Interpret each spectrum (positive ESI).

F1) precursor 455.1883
VERY STRONG [>50%]: 455.188 [precursor] | STRONG [15-50%]: 155.070; 173.081 | MEDIUM [4-15%]: 89.060 [C4H9O2+]; 111.044 [C6H7O2+]; 133.086; 217.107; 239.089; 261.133 | WEAK [<4%]: 83.050 [C5H7O+]; 87.045; 99.045 [C5H7O2+]; 101.061 [C5H9O2+]; 103.076 [C5H11O2+]; 127.077; 129.055 [C6H9O3+]; 137.061 [C8H9O2+]; 143.072; 156.074; 174.084; 177.114; 262.141; 305.160; 327.204
What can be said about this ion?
Ion formula probably C20H32NaO10+. This ion alone may not settle the call. Estimated probability 0.75. RT = 169 s

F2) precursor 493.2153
VERY STRONG [>50%]: 493.215 [precursor] | WEAK [<4%]: 89.061 [C4H9O2+]; 103.076 [C5H11O2+]; 123.092 [C7H11N2+]; 155.071; 163.029; 246.985; 257.104; 274.979; 283.120 [C14H19O6+]; 292.988 [C10H6NaO9+]; 327.143; 345.153; 433.215; 445.314
What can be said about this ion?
C22H34N2NaO9+; most likely C22H34N2O9 as [M+Na]+. No structure assigned. This ion alone may not settle the call. Estimated probability 0.87. RT = 169 s

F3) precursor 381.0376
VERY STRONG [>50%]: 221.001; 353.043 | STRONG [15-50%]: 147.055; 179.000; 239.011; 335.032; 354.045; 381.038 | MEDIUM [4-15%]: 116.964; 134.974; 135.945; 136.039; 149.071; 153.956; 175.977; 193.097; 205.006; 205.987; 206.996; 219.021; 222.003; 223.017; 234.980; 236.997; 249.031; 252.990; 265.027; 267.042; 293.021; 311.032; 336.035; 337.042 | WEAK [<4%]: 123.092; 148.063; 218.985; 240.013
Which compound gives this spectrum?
Reads as metal adduct ion. Estimated probability 0.66. RT = 170 s

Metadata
Sample origin: Homo sapiens
Instrument: Q Exactive
Preparation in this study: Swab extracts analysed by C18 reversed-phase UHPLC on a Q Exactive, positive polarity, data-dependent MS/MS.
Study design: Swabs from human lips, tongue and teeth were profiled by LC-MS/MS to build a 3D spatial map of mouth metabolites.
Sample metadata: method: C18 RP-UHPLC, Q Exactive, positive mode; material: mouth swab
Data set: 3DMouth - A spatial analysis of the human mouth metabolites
Tags: Human, Swab, Mouth, Teeth
